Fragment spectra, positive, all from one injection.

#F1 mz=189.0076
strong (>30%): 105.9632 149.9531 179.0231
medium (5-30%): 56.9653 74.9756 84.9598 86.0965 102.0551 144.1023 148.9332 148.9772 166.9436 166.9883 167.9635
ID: Likely calcium adduct ion: CaC5H9O5+. A better scan would help confirm this. Retention 1.1 min.

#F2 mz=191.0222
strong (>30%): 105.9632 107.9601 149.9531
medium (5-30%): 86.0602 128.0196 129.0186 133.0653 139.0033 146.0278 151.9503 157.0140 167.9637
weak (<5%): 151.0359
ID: Tentative composition C7H8KN2O2+. Another ion of the same compound would help confirm this. Some main peaks are unassigned, so the spectrum may be mixed. Retention 1.1 min.

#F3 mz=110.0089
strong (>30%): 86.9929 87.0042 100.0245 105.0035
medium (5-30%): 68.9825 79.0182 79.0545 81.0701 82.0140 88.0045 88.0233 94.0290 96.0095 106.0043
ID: Likely magnesium adduct ion: MgC3H4NO2+. Retention 1.2 min.

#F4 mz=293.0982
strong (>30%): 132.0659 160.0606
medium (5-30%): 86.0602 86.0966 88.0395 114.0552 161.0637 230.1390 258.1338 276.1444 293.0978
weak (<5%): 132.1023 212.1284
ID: Fragment formulas: 160.0606 C6H10NO4+, 132.0659 C5H10NO3+, 88.0395 C3H6NO2+, 86.0966 C5H12N+. Likely EDTA, O=C(O)CN(CCN(CC(=O)O)CC(=O)O)CC(=O)O (C10H16N2O8, [M+H]+). Likely class: Carboxylic acids and derivatives. Retention 1.0 min.
Structure candidates for C10H16N2O8 [M+H]+, most likely first: 0.85 EDTA, O=C(O)CN(CCN(CC(=O)O)CC(=O)O)CC(=O)O; 0.15 other

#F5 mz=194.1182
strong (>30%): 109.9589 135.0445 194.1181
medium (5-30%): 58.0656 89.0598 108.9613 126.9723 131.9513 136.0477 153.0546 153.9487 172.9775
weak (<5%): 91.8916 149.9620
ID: Mass differences fit C3H9N to 135.0445. Tentative composition C11H16NO2+. Retention 1.2 min.

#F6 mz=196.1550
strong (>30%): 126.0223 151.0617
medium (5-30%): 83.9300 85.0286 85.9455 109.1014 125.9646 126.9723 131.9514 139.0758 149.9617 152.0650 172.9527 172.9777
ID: Tentative composition C8H22NO4+. The call may need more than this one scan. Some main peaks are unassigned, so the spectrum may be mixed. Retention 1.1 min.

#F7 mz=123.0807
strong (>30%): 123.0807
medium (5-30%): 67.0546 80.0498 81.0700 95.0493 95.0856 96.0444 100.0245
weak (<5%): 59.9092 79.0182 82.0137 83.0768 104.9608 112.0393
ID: Mass differences fit CO to 95.0856, C2H4 to 95.0493, C2H2O to 81.0700. Fragments: 95.0856 C7H11+, 95.0493 C6H7O+, 81.0700 C6H9+. The ion is C8H11O+. May be an in-source fragment. Retention 1.0 min.

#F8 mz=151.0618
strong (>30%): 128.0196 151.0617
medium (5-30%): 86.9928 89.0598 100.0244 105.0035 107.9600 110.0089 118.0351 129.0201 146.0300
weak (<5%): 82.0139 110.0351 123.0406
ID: Tentative composition C5H12NO2S+. The selected precursor is its M+1 isotope peak. Retention 1.1 min.

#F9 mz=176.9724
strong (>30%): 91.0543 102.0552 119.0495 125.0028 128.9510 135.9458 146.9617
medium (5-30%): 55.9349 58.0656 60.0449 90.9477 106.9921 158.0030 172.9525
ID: Likely inorganic or metal-containing ion. Retention 1.1 min.

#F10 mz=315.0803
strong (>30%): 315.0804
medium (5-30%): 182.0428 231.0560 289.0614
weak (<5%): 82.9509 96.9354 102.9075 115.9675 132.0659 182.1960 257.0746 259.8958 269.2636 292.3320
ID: Fragments: 257.0746 C8H14N2NaO6+, 182.0428 C6H9NNaO4+. The ion is C10H16N2NaO8+. Retention 1.1 min.

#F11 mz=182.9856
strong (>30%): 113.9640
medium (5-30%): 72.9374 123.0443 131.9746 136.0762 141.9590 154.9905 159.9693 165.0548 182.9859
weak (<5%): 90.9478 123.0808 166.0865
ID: Likely iron adduct ion: FeC5H7N2O2+. Retention 1.1 min.

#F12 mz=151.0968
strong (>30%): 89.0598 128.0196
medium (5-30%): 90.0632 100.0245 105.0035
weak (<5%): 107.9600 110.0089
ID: Likely Triethylene glycol, OCCOCCOCCO (C6H14O4, [M+H]+). Likely class: Organooxygen compounds. Retention 1.1 min.
Structure candidates for C6H14O4 [M+H]+, most likely first: 0.79 Triethylene glycol, OCCOCCOCCO; 0.21 other

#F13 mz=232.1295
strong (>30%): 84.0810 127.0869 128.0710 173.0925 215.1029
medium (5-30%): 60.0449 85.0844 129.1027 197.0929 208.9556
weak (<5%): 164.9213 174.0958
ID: Mass differences fit NH3 to 215.1029. Main product ions: 128.0710 C6H10NO2+, 84.0810 C5H10N+. Tentatively N-acetylhomocitrulline, CC(=O)NC(CCCCNC(N)=O)C(=O)O (C9H17N3O4, [M+H]+). Likely class: Carboxylic acids and derivatives. Retention 1.2 min.
Structure candidates for C9H17N3O4 [M+H]+, most likely first: 0.57 N-acetylhomocitrulline, CC(=O)NC(CCCCNC(N)=O)C(=O)O; 0.04 6-acetamido-2-(carbamoylamino)hexanoic acid, CC(=O)NCCCCC(NC(N)=O)C(=O)O; 0.39 other

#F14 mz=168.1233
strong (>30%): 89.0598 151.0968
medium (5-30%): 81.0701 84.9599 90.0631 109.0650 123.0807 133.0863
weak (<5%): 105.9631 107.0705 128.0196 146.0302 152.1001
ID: Mass differences fit NH3 to 151.0968, H2O + NH3 to 133.0863. Peaks explained: 151.0968 C6H15O4+, 133.0863 C6H13O3+, 89.0598 C4H9O2+. Likely Triethylene glycol, OCCOCCOCCO (C6H14O4, [M+NH4]+). Likely class: Organooxygen compounds. Retention 1.1 min.
Structure candidates for C6H14O4 [M+NH4]+, most likely first: 0.80 Triethylene glycol, OCCOCCOCCO; 0.20 other

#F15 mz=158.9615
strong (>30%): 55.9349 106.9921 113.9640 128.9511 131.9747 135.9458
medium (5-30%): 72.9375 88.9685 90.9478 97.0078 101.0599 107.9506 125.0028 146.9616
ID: Likely inorganic or metal-containing ion. Retention 1.1 min.

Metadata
Organism or sample type: Rattus norvegicus
MS platform: Q Exactive
Sex: male
Project: Nicotine Feeding Response Metabolomics
Accession: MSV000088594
